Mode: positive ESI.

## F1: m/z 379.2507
71.049 47 C4H7O+
81.070 47 C6H9+
93.070 50 C7H9+
95.086 66 C7H11+
99.044 56 C5H7O2+
99.080 34 C6H11O+
107.086 73 C8H11+
109.065 46 C7H9O+
109.101 49 C8H13+
111.081 33 C7H11O+
119.086 45 C9H11+
121.101 41
123.081 44
125.060 42 C7H9O2+
125.096 65
127.112 81 C8H15O+
133.101 47 C10H13+
135.081 37 C9H11O+
145.101 42 C11H13+
147.117 40 C11H15+
149.097 40 C10H13O+
151.112 34 C10H15O+
153.091 72 C9H13O2+
155.107 50 C9H15O2+
165.128 35 C11H17O+
209.118 100 C12H17O3+
361.238 36 C22H33O4+ (loss of H2O)
379.248 74 precursor
-> Likely formula C22H34O5 ([M+H]+, ion C22H35O5+). Estimated probability 0.82. Retention time: 3.0 min.

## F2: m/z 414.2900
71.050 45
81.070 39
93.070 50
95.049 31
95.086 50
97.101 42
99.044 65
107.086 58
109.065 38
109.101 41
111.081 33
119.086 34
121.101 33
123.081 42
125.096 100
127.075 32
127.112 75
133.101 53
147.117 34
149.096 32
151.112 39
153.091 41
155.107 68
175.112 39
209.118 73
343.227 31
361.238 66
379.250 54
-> Low-mass fragments fit 147.117 C11H15+, 133.101 C10H13+, 119.086 C9H11+, 109.101 C8H13+, 107.086 C8H11+, 97.101 C7H13+, 95.086 C7H11+, 93.070 C7H9+, 81.070 C6H9+. Retention time: 3.1 min.

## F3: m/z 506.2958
67.055 12 C5H7+
81.070 12 C6H9+
83.049 11 C5H7O+
93.070 14 C7H9+
95.086 17 C7H11+
97.101 21 C7H13+
107.086 23 C8H11+
109.101 22 C8H13+
121.101 12
125.096 46
127.112 14 C8H15O+
133.101 19 C10H13+
135.117 12 C10H15+
143.107 12 C8H15O2+
161.096 12 C11H13O+
163.112 21 C11H15O+
181.122 15 C11H17O2+
189.091 13 C12H13O2+
189.112 30 C9H17O4+
191.107 16 C12H15O2+
227.128 100 C12H19O4+
228.132 30
245.138 37 C12H21O5+
246.142 21 C19H18+•
283.154 18 C15H23O5+
300.152 14
453.247 14 C24H37O8+ (loss of 2 H2O + NH3)
471.257 27 C24H39O9+ (loss of H2O + NH3)
-> Likely formula C24H40O10 ([M+NH4]+, ion C24H44NO10+). Estimated probability 0.84. Retention time: 3.1 min.

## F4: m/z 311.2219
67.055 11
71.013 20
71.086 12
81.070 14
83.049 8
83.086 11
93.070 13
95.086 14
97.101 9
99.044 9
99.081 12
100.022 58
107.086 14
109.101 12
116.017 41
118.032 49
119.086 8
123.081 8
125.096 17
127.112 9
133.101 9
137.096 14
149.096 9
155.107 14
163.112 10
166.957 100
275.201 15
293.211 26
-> The ion is C18H31O4+. This scan alone may not settle the call. Some main peaks are unassigned, so the spectrum may be mixed. Retention time: 3.2 min.

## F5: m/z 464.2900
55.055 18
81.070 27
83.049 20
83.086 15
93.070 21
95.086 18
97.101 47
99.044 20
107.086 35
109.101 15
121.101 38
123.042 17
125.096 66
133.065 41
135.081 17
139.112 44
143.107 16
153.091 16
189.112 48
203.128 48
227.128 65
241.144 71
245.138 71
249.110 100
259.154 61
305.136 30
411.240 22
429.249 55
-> Low-mass fragments fit 109.101 C8H13+, 107.086 C8H11+, 97.101 C7H13+, 95.086 C7H11+, 93.070 C7H9+, 83.086 C6H11+, 81.070 C6H9+, 55.055 C4H7+. Retention time: 3.2 min.

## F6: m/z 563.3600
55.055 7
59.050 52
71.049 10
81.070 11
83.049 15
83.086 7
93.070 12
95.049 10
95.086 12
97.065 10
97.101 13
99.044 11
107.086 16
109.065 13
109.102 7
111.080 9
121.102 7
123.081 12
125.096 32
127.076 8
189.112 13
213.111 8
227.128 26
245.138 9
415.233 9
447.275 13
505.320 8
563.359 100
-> Low-mass fragments fit 127.076 C7H11O2+, 109.102 C8H13+, 107.086 C8H11+, 97.101 C7H13+, 95.086 C7H11+, 93.070 C7H9+, 83.086 C6H11+, 81.070 C6H9+, 59.050 C3H7O+, 55.055 C4H7+. Candidate ion formulas, none certain: C32H51O8+ 0.27. Retention time: 3.2 min.

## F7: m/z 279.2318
67.055 65 C5H7+
69.070 17 C5H9+
71.049 17 C4H7O+
81.070 97 C6H9+
93.070 23 C7H9+
95.086 96 C7H11+
105.070 17 C8H9+
107.049 34 C7H7O+
107.086 21 C8H11+
109.065 24 C7H9O+
109.101 68 C8H13+
119.086 16 C9H11+
121.101 26
123.081 13
123.117 33 C9H15+
131.049 100
132.057 67
133.066 14 C9H9O+
133.101 20 C10H13+
135.117 23 C10H15+
145.101 14 C11H13+
147.117 13 C11H15+
151.112 14 C10H15O+
159.117 14
219.057 16
237.091 28
261.186 14
279.231 28 precursor
-> The ion is C18H31O2+. Estimated probability 1.00. Retention time: 3.2 min.

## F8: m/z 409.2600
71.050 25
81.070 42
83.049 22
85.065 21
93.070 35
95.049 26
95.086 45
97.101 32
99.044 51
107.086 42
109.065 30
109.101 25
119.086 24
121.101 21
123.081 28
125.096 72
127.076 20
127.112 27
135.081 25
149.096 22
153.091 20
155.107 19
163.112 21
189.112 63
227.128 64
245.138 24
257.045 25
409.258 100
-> Low-mass fragments fit 119.086 C9H11+, 109.101 C8H13+, 107.086 C8H11+, 97.101 C7H13+, 95.086 C7H11+, 93.070 C7H9+, 81.070 C6H9+. Candidate ion formulas, none certain: C23H37O6+ 0.42. Retention time: 3.3 min.

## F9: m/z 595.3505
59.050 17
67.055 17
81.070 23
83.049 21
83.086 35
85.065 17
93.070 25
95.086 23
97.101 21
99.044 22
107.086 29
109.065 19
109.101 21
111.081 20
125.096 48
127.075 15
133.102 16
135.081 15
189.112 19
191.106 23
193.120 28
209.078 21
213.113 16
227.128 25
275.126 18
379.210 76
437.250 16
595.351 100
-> Low-mass fragments fit 133.102 C10H13+, 109.101 C8H13+, 107.086 C8H11+, 97.101 C7H13+, 95.086 C7H11+, 93.070 C7H9+, 83.086 C6H11+, 81.070 C6H9+, 67.055 C5H7+, 59.050 C3H7O+. Retention time: 3.3 min.

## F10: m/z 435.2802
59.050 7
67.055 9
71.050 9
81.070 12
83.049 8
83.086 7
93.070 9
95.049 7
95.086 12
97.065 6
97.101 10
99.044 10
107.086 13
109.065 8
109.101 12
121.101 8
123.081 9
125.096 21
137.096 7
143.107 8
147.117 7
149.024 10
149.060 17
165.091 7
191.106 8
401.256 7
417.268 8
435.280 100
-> Precursor loses H2O to 417.268. Low-mass fragments fit 147.117 C11H15+, 109.101 C8H13+, 107.086 C8H11+, 97.101 C7H13+, 95.086 C7H11+, 93.070 C7H9+, 83.086 C6H11+, 81.070 C6H9+, 67.055 C5H7+, 59.050 C3H7O+. Candidate ion formulas, none certain: C22H43O6S+ 0.17. Retention time: 3.3 min.

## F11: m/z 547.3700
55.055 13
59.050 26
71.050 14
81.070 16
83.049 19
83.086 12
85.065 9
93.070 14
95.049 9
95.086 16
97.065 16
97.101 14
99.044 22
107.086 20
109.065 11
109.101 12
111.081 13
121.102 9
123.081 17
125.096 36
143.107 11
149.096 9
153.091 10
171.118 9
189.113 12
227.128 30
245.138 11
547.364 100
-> Low-mass fragments fit 171.118 C13H15+, 109.101 C8H13+, 107.086 C8H11+, 97.101 C7H13+, 95.086 C7H11+, 93.070 C7H9+, 83.086 C6H11+, 81.070 C6H9+, 59.050 C3H7O+, 55.055 C4H7+. Retention time: 3.4 min.

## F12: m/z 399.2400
55.055 26 C4H7+
67.055 72 C5H7+
79.055 15 C6H7+
81.070 30 C6H9+
83.086 33 C6H11+
85.065 18 C5H9O+
93.070 28 C7H9+
95.086 30 C7H11+
97.101 69 C7H13+
99.044 30 C5H7O2+
107.086 37 C8H11+
109.065 16 C7H9O+
109.101 100 C8H13+
111.081 17 C7H11O+
119.086 22 C9H11+
121.101 15
123.081 21
125.096 85
133.101 17 C10H13+
135.081 17 C9H11O+
137.096 16 C9H13O+
153.091 16 C9H13O2+
155.107 21 C9H15O2+
173.118 18 C9H17O3+
189.112 46 C9H17O4+
227.128 44 C12H19O4+
365.232 19
399.240 38 precursor
-> Likely formula C21H34O7 ([M+H]+, ion C21H35O7+). Estimated probability 0.87. Retention time: 3.4 min.

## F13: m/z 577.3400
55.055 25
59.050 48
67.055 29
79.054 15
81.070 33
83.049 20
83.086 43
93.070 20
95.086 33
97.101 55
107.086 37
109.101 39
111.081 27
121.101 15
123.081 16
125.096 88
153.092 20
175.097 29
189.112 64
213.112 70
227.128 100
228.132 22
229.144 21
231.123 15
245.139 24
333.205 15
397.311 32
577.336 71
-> Low-mass fragments fit 109.101 C8H13+, 107.086 C8H11+, 97.101 C7H13+, 95.086 C7H11+, 93.070 C7H9+, 83.086 C6H11+, 81.070 C6H9+, 79.054 C6H7+, 67.055 C5H7+, 59.050 C3H7O+, 55.055 C4H7+. Candidate ion formulas, none certain: C32H49O9+ 0.18. Retention time: 3.6 min.

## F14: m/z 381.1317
71.050 2 C4H7O+
71.086 2 C5H11+
81.070 2 C6H9+
93.070 2 C7H9+
95.049 2 C6H7O+
95.086 3 C7H11+
99.044 3 C5H7O2+
99.081 2 C6H11O+
105.070 2 C8H9+
107.086 2 C8H11+
109.065 2 C7H9O+
109.101 4 C8H13+
119.086 2 C9H11+
121.101 2
123.081 2
123.117 2 C9H15+
125.096 2
127.112 2 C8H15O+
133.101 2 C10H13+
149.060 2 C9H9O2+
155.107 2 C9H15O2+
176.995 2
195.006 19
213.037 15 C7H10NaO6+
251.068 3 C14H12NaO3+
259.094 4 C13H16NaO4+
335.147 4
381.132 100 precursor
-> Likely formula C20H22O6 ([M+Na]+, ion C20H22NaO6+). Estimated probability 0.81. Retention time: 3.7 min.
Chance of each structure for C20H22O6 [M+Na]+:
Triethylene glycol dibenzoate, O=C(OCCOCCOCCOC(=O)c1ccccc1)c1ccccc1 (26%)
O=Cc1ccccc1OCCOCCOCCOc1ccccc1C=O (3%)
other (71%)

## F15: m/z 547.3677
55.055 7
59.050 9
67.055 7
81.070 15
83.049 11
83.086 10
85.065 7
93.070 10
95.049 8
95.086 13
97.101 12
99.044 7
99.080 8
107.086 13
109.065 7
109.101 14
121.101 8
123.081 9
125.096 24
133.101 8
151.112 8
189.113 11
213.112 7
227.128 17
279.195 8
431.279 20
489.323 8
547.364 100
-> Low-mass fragments fit 133.101 C10H13+, 109.101 C8H13+, 107.086 C8H11+, 97.101 C7H13+, 95.086 C7H11+, 93.070 C7H9+, 85.065 C5H9O+, 83.086 C6H11+, 81.070 C6H9+, 67.055 C5H7+, 59.050 C3H7O+, 55.055 C4H7+. Retention time: 3.7 min.

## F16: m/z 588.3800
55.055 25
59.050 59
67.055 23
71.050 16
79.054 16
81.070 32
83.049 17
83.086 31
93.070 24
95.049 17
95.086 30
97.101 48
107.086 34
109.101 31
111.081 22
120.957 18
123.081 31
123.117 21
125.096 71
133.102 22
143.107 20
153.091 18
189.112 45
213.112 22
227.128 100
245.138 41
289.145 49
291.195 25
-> Low-mass fragments fit 133.102 C10H13+, 123.117 C9H15+, 109.101 C8H13+, 107.086 C8H11+, 97.101 C7H13+, 95.086 C7H11+, 93.070 C7H9+, 83.086 C6H11+, 81.070 C6H9+, 79.054 C6H7+, 67.055 C5H7+, 59.050 C3H7O+, 55.055 C4H7+. Candidate ion formulas, none certain: C34H55NO5P+ 0.08. Retention time: 3.8 min.

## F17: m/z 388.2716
55.055 12 C4H7+
57.034 10 C3H5O+
57.070 55 C4H9+
59.050 22 C3H7O+
67.055 13 C5H7+
74.097 25
79.054 6 C6H7+
81.070 17 C6H9+
83.086 15 C6H11+
91.054 7 C7H7+
93.070 37 C7H9+
95.086 13 C7H11+
97.101 35 C7H13+
107.086 14 C8H11+
109.101 17 C8H13+
111.081 10 C7H11O+
123.081 22
125.096 41
127.112 35 C8H15O+
145.123 9 C8H17O2+
149.060 6 C9H9O2+
171.102 9 C9H15O3+
189.113 34 C9H17O4+
201.149 100 C11H21O3+
227.128 34 C12H19O4+
245.139 28 C12H21O5+
369.228 8
371.244 20 C20H35O6+ (loss of NH3)
-> Tentative composition C20H38NO6+. Estimated probability 0.63. Retention time: 3.8 min.

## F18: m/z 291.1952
67.055 16 C5H7+
71.050 17 C4H7O+
71.086 24 C5H11+
81.070 23 C6H9+
93.070 27 C7H9+
95.049 15 C6H7O+
95.086 23 C7H11+
99.081 29 C6H11O+
107.049 21 C7H7O+
107.086 27 C8H11+
109.065 26 C7H9O+
109.102 21 C8H13+
111.081 16 C7H11O+
123.081 16
127.112 36 C8H15O+
133.102 17 C10H13+
135.081 24 C9H11O+
149.096 19 C10H13O+
151.112 81 C10H15O+
163.112 22 C11H15O+
165.092 26 C10H13O2+
177.128 20 C12H17O+
187.112 42 C13H15O+
193.122 23 C12H17O2+ (loss of C6H10O)
197.013 49
215.023 18
273.185 31 C18H25O2+ (loss of H2O)
291.195 100 precursor
-> A weak lead: FA 18:4;O2, C18H28O4, [M+H-H2O]+. Estimated probability 0.52. Retention time: 3.8 min.

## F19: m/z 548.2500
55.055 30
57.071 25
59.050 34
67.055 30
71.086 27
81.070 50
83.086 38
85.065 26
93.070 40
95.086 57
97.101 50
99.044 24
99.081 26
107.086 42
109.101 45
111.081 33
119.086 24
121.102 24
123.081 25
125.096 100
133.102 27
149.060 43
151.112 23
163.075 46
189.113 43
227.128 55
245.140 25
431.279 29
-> Low-mass fragments fit 151.112 C10H15O+, 133.102 C10H13+, 119.086 C9H11+, 109.101 C8H13+, 107.086 C8H11+, 97.101 C7H13+, 95.086 C7H11+, 93.070 C7H9+, 83.086 C6H11+, 81.070 C6H9+, 71.086 C5H11+, 67.055 C5H7+, 59.050 C3H7O+, 57.071 C4H9+, 55.055 C4H7+. Candidate ion formulas, none certain: C28H38NO10+ 0.25. Retention time: 3.9 min.

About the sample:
Organism: Homo sapiens
MS platform: Q Exactive
Sample: method: C18 reverse phase, positive ESI, Q Exactive; extract: ethanol-water (9:1); material: arm skin swab; time: day 3
